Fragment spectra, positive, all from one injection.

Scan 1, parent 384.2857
++++ [above 50% of base peak]: 91.054 [C7H7+] 384.285 [C23H39NNaO2+ precursor]. +++ [15-50%]: 254.248 [C16H32NO+] 346.310. ++ [4-15%]: 127.012 136.112 [C9H14N+] 238.254 [C16H32N+] 256.264 [C16H34NO+] 292.221. + [below 4%]: 92.058.
ID: Tentative composition C23H39NNaO2+. This ion alone may not settle the call. RT = 4.8 min

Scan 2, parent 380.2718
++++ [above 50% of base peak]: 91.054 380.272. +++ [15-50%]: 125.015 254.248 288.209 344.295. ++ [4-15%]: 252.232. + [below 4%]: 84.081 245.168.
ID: Precursor loses HCl to 344.295. Fragments with one fitting formula: 91.054 C7H7+. Commonly read as 91.054 (benzyl or tropylium), though other structures fit. Ranked ion formulas (unconfirmed): C22H39NO2P+ (score 0.13, explains 86%). RT = 4.8 min

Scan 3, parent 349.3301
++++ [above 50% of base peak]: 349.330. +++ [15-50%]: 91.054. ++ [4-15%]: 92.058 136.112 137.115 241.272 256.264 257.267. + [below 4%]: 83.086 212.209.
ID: Tentative composition C23H42NO+. The selected precursor is its M+1 isotope peak. RT = 4.9 min

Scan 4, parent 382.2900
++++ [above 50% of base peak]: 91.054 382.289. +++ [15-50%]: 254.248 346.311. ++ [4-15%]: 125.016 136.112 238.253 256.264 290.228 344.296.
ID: Fragments with one fitting formula: 136.112 C9H14N+, 91.054 C7H7+. Commonly read as 91.054 (benzyl or tropylium), though other structures fit. RT = 4.9 min

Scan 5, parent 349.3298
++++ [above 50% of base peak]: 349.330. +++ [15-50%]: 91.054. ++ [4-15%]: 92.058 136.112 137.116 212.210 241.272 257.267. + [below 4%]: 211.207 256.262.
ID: Tentative composition C23H42NO+. The selected precursor is its M+1 isotope peak. RT = 4.9 min

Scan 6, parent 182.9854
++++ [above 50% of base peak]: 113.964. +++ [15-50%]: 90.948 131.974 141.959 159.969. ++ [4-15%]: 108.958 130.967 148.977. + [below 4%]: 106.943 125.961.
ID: Reads as iron adduct ion (FeC5H7N2O2+). RT = 5.0 min

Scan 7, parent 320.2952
++++ [above 50% of base peak]: 320.295 [C21H38NO+ precursor]. +++ [15-50%]: 91.054 [C7H7+] 212.238 [C14H30N+] 228.233 [C14H30NO+ (C7H8 lost)]. + [below 4%]: 83.086 107.049.
ID: Ion C21H38NO+, likely [M]+ of C21H38NO; structure open. RT = 5.0 min.
Structure candidates for C21H38NO [M]+, most likely first: 0.30 benzyl-(12-hydroxydodecyl)-dimethylazanium, C[N+](C)(CCCCCCCCCCCCO)Cc1ccccc1; 0.12 benzyl-(2-hydroxydodecyl)-dimethylazanium, CCCCCCCCCCC(O)C[N+](C)(C)Cc1ccccc1; 0.10 benzyl-(11-hydroxydodecyl)-dimethylazanium, CC(O)CCCCCCCCCC[N+](C)(C)Cc1ccccc1; 0.48 other

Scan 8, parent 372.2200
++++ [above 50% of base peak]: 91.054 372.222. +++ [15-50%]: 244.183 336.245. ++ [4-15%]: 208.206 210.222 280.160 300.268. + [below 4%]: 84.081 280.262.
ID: Ranked ion formulas (unconfirmed): C22H31ClN3+ (score 0.56, explains 80%). Assuming C22H31ClN3+: peaks explained: 336.245 C22H30N3+, 244.183 C14H27ClN+, 210.222 C14H28N+, 208.206 C14H26N+, 91.054 C7H7+, 84.081 C5H10N+. RT = 5.0 min

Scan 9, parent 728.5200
++++ [above 50% of base peak]: 184.074 [C5H15NO4P+] 599.504 [C39H67O4+]. +++ [15-50%]: 81.070 [C6H9+] 95.086 [C7H11+]. ++ [4-15%]: 79.055 [C6H7+] 86.097 [C5H12N+] 93.070 [C7H9+] 109.101 [C8H13+] 121.101 [C9H13+] 125.000 [C2H6O4P+].
ID: Tentative composition C40H75NO8P+. RT = 5.0 min

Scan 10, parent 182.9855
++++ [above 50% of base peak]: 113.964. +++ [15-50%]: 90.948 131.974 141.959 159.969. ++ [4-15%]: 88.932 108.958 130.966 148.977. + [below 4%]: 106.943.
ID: Reads as inorganic or metal-containing ion. RT = 5.1 min

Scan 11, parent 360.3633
++++ [above 50% of base peak]: 91.054 [C7H7+] 360.363 [C25H46N+ precursor]. +++ [15-50%]: 268.300 [C18H38N+ (C7H8 lost)]. + [below 4%]: 101.060.
ID: Tentatively Cetalkonium, CCCCCCCCCCCCCCCC[N+](C)(C)Cc1ccccc1 or a related isomer (C25H46N, [M]+). RT = 5.1 min.
Structure candidates for C25H46N [M]+, most likely first: 0.66 Cetalkonium, CCCCCCCCCCCCCCCC[N+](C)(C)Cc1ccccc1; 0.04 benzyl(trihexyl)azanium, CCCCCC[N+](CCCCCC)(CCCCCC)Cc1ccccc1; 0.04 benzyl-ethyl-methyl-pentadecylazanium, CCCCCCCCCCCCCCC[N+](C)(CC)Cc1ccccc1; 0.26 other

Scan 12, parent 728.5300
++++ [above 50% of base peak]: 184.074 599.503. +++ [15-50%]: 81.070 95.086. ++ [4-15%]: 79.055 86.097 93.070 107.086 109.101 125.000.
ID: Fragments with one fitting formula: 109.101 C8H13+, 107.086 C8H11+, 95.086 C7H11+, 93.070 C7H9+, 86.097 C5H12N+, 81.070 C6H9+, 79.055 C6H7+. Ranked ion formulas (unconfirmed): C38H75NNaO10+ (score 0.21, explains 100%). RT = 5.1 min

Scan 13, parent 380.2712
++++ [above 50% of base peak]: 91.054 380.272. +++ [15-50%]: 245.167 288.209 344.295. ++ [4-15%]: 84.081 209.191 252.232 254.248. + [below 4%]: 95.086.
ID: Precursor loses HCl to 344.295. Fragments with one fitting formula: 91.054 C7H7+, 84.081 C5H10N+. Commonly read as 91.054 (benzyl or tropylium), though other structures fit. RT = 5.1 min

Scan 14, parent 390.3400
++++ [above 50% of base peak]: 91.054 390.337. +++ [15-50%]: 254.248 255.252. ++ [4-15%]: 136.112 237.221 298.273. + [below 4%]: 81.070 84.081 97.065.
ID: Fragments with one fitting formula: 136.112 C9H14N+, 91.054 C7H7+. Commonly read as 91.054 (benzyl or tropylium), though other structures fit. RT = 5.1 min

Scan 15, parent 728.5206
++++ [above 50% of base peak]: 184.074 [C5H15NO4P+] 599.504 [C39H67O4+]. +++ [15-50%]: 81.070 [C6H9+] 95.086 [C7H11+]. ++ [4-15%]: 79.054 [C6H7+] 86.097 [C5H12N+] 93.070 [C7H9+] 109.101 [C8H13+] 121.101 [C9H13+] 123.117 [C9H15+].
ID: Tentative composition C40H75NO8P+. RT = 5.1 min

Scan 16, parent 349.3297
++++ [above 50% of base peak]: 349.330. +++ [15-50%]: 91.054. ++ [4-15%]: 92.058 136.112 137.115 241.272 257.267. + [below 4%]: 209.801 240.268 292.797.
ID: Tentative composition C23H42NO+. The selected precursor is its M+1 isotope peak. RT = 5.1 min

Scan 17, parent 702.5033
++++ [above 50% of base peak]: 573.488 [C37H65O4+]. +++ [15-50%]: 81.070 [C6H9+] 95.086 [C7H11+]. ++ [4-15%]: 79.054 [C6H7+] 85.101 [C6H13+] 93.070 [C7H9+] 107.086 [C8H11+] 109.101 [C8H13+] 121.101 [C9H13+] 169.026 [C4H10O5P+].
ID: Tentatively CCC=CCC=CCC=CCCCCCCCC(=O)OC(COC(=O)CCCCCCCCCCCCCCC)COP(=O)(O)OC or a related isomer (C38H69O8P, [M+NH4]+). RT = 5.1 min.
Structure candidates for C38H69O8P [M+NH4]+, most likely first: 0.62 CCC=CCC=CCC=CCCCCCCCC(=O)OC(COC(=O)CCCCCCCCCCCCCCC)COP(=O)(O)OC; 0.04 CCC=CCC=CCC=CCCCCCCCC(=O)OCC(COP(=O)(O)OC)OC(=O)CCCCCCCCCCCCCCC (in silico); 0.34 other

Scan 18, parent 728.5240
++++ [above 50% of base peak]: 184.073 [C5H15NO4P+] 599.503 [C39H67O4+]. +++ [15-50%]: 81.070 [C6H9+] 95.086 [C7H11+]. ++ [4-15%]: 79.054 [C6H7+] 86.097 [C5H12N+] 93.070 [C7H9+] 107.086 [C8H11+] 109.101 [C8H13+] 121.101 [C9H13+].
ID: Tentative composition C40H75NO8P+. RT = 5.2 min

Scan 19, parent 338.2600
++++ [above 50% of base peak]: 91.054 [C7H7+] 125.015 [C7H6Cl+] 212.237 [C14H30N+] 338.261 [C21H37ClN+ precursor]. +++ [15-50%]: 246.198 [C14H29ClN+ (C7H8 lost)].
ID: Ion C21H37ClN+, likely [M]+ of C21H37ClN; structure open. Class: Benzene and substituted derivatives. RT = 5.2 min.
Structure candidates for C21H37ClN [M]+, most likely first: 0.30 benzyl-(chloromethyl)-dodecyl-methylazanium, CCCCCCCCCCCC[N+](C)(CCl)Cc1ccccc1; 0.30 [chloro(phenyl)methyl]-dodecyl-dimethylazanium, CCCCCCCCCCCC[N+](C)(C)C(Cl)c1ccccc1; 0.40 other

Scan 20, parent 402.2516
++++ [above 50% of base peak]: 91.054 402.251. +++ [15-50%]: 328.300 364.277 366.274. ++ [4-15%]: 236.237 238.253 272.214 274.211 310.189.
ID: Precursor loses HCl to 366.274. Fragments with one fitting formula: 91.054 C7H7+. Commonly read as 91.054 (benzyl or tropylium), though other structures fit. RT = 5.2 min

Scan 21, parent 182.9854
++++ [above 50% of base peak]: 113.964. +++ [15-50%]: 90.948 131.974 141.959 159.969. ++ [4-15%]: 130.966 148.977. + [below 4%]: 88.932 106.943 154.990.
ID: Reads as iron adduct ion (FeC5H7N2O2+). RT = 5.3 min

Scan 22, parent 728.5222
++++ [above 50% of base peak]: 184.073 [C5H15NO4P+] 599.504 [C39H67O4+]. +++ [15-50%]: 81.070 [C6H9+] 95.086 [C7H11+]. ++ [4-15%]: 79.054 [C6H7+] 86.097 [C5H12N+] 93.070 [C7H9+] 109.101 [C8H13+] 121.101 [C9H13+] 125.000 [C2H6O4P+].
ID: Tentative composition C40H75NO8P+. RT = 5.3 min

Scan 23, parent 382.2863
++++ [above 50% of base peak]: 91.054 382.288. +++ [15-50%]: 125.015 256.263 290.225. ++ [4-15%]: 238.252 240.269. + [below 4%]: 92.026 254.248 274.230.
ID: Fragments with one fitting formula: 91.054 C7H7+. Commonly read as 91.054 (benzyl or tropylium), though other structures fit. Ranked ion formulas (unconfirmed): C23H41ClNO+ (score 0.09, explains 100%). RT = 5.3 min

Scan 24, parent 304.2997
++++ [above 50% of base peak]: 304.300 [C21H38N+ precursor]. +++ [15-50%]: 91.054 [C7H7+] 212.237 [C14H30N+ (C7H8 lost)]. + [below 4%]: 136.112.
ID: Ion C21H38N+, likely [M]+ of C21H38N; structure open. Class: Benzene and substituted derivatives. RT = 5.3 min.
Structure candidates for C21H38N [M]+, most likely first: 0.30 Benzododecinium, CCCCCCCCCCCC[N+](C)(C)Cc1ccccc1; 0.05 benzyl-dodecan-2-yl-dimethylazanium, CCCCCCCCCCC(C)[N+](C)(C)Cc1ccccc1; 0.65 other

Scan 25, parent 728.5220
++++ [above 50% of base peak]: 184.073 [C5H15NO4P+] 599.503 [C39H67O4+]. +++ [15-50%]: 81.070 [C6H9+] 95.086 [C7H11+]. ++ [4-15%]: 86.096 [C5H12N+] 93.070 [C7H9+] 107.085 [C8H11+] 109.101 [C8H13+] 121.101 [C9H13+] 169.026 [C4H10O5P+].
ID: Tentative composition C40H75NO8P+. RT = 5.3 min

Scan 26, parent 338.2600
++++ [above 50% of base peak]: 125.015 [C7H6Cl+] 212.237 [C14H30N+] 338.261 [C21H37ClN+ precursor]. +++ [15-50%]: 91.054 [C7H7+]. ++ [4-15%]: 246.199 [C14H29ClN+ (C7H8 lost)] 302.283 [C21H36N+ (HCl lost)]. + [below 4%]: 210.221.
ID: Ion C21H37ClN+, likely [M]+ of C21H37ClN; structure open. RT = 5.4 min.
Structure candidates for C21H37ClN [M]+, most likely first: 0.30 benzyl-(chloromethyl)-dodecyl-methylazanium, CCCCCCCCCCCC[N+](C)(CCl)Cc1ccccc1; 0.30 [chloro(phenyl)methyl]-dodecyl-dimethylazanium, CCCCCCCCCCCC[N+](C)(C)C(Cl)c1ccccc1; 0.40 other

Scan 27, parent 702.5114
++++ [above 50% of base peak]: 573.488 [C37H65O4+]. +++ [15-50%]: 81.070 [C6H9+] 95.086 [C7H11+] 333.335. ++ [4-15%]: 79.054 [C6H7+] 91.054 [C7H7+] 93.070 [C7H9+] 109.101 [C8H13+] 121.101 [C9H13+] 332.331 [C23H42N+].
ID: Tentatively CCC=CCC=CCC=CCCCCCCCC(=O)OC(COC(=O)CCCCCCCCCCCCCCC)COP(=O)(O)OC or a related isomer (C38H69O8P, [M+NH4]+). Class: Glycerophospholipids. RT = 5.4 min.
Structure candidates for C38H69O8P [M+NH4]+, most likely first: 0.61 CCC=CCC=CCC=CCCCCCCCC(=O)OC(COC(=O)CCCCCCCCCCCCCCC)COP(=O)(O)OC; 0.04 CCC=CCC=CCC=CCCCCCCCC(=O)OCC(COP(=O)(O)OC)OC(=O)CCCCCCCCCCCCCCC (in silico); 0.35 other

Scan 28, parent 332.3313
++++ [above 50% of base peak]: 91.054 [C7H7+] 332.331 [C23H42N+ precursor]. +++ [15-50%]: 240.269 [C16H34N+ (C7H8 lost)].
ID: Tentatively Benzyl-dimethyl-tetradecylammonium, CCCCCCCCCCCCCC[N+](C)(C)Cc1ccccc1 or a related isomer (C23H42N, [M]+). RT = 5.4 min.
Structure candidates, most likely first: 0.63 Benzyl-dimethyl-tetradecylammonium, CCCCCCCCCCCCCC[N+](C)(C)Cc1ccccc1 as [M]+; 0.03 N-benzylhexadecan-1-amine, CCCCCCCCCCCCCCCCNCc1ccccc1 as [M+H]+; 0.03 Piptamine(antibiotic), CCCCCCCCCCCCCCCN(C)Cc1ccccc1 as [M+H]+; 0.31 other

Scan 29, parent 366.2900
++++ [above 50% of base peak]: 91.054 [C7H7+] 366.292 [C23H41ClN+ precursor]. +++ [15-50%]: 274.229 [C16H33ClN+ (C7H8 lost)]. ++ [4-15%]: 92.026 [C3H7ClN+] 238.253 [C16H32N+] 240.269 [C16H34N+]. + [below 4%]: 330.315.
ID: Ion C23H41ClN+, likely [M]+ of C23H41ClN; structure open. Class: Benzene and substituted derivatives. RT = 5.4 min.
Structure candidates for C23H41ClN [M]+, most likely first: 0.11 CCCCCCCCCCCCCC(Cl)[N+](C)(C)Cc1ccccc1 (in silico); 0.04 CCCCCCCCCCCCC(Cl)C[N+](C)(C)Cc1ccccc1 (in silico); 0.85 other

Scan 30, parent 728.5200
++++ [above 50% of base peak]: 184.073 [C5H15NO4P+] 599.503 [C39H67O4+]. +++ [15-50%]: 81.070 [C6H9+] 95.086 [C7H11+] 109.101 [C8H13+]. ++ [4-15%]: 79.054 [C6H7+] 86.096 [C5H12N+] 93.070 [C7H9+] 107.085 [C8H11+] 121.101 [C9H13+].
ID: Tentative composition C40H75NO8P+. RT = 5.4 min

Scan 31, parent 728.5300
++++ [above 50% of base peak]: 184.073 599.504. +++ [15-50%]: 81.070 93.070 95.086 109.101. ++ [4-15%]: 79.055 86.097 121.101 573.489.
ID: Fragments with one fitting formula: 121.101 C9H13+, 109.101 C8H13+, 95.086 C7H11+, 93.070 C7H9+, 86.097 C5H12N+, 81.070 C6H9+, 79.055 C6H7+. Ranked ion formulas (unconfirmed): C38H75NNaO10+ (score 0.21, explains 100%). RT = 5.5 min

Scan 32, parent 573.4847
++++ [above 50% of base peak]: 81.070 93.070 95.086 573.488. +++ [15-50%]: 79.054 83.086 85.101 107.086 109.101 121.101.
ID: Fragments with one fitting formula: 121.101 C9H13+, 109.101 C8H13+, 107.086 C8H11+, 95.086 C7H11+, 93.070 C7H9+, 85.101 C6H13+, 83.086 C6H11+, 81.070 C6H9+, 79.054 C6H7+. RT = 5.5 min

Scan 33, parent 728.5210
++++ [above 50% of base peak]: 184.073 [C5H15NO4P+] 599.504 [C39H67O4+]. +++ [15-50%]: 81.070 [C6H9+] 95.086 [C7H11+]. ++ [4-15%]: 86.096 [C5H12N+] 93.070 [C7H9+] 107.086 [C8H11+] 109.101 [C8H13+] 121.101 [C9H13+] 573.487 [C37H65O4+].
ID: Tentative composition C40H75NO8P+. RT = 5.5 min

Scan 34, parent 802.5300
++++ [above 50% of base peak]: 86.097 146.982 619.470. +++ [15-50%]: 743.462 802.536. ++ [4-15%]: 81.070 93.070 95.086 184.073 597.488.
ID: Fragments with one fitting formula: 95.086 C7H11+, 93.070 C7H9+, 86.097 C5H12N+, 81.070 C6H9+. RT = 5.5 min

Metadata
Organism or sample type: Cucumis melo
MS platform: Q Exactive
Preparation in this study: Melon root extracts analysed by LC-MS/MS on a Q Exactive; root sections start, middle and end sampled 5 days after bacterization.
Material: root, start section
Time: 5 days
Dataset: bacterized roots
Accession: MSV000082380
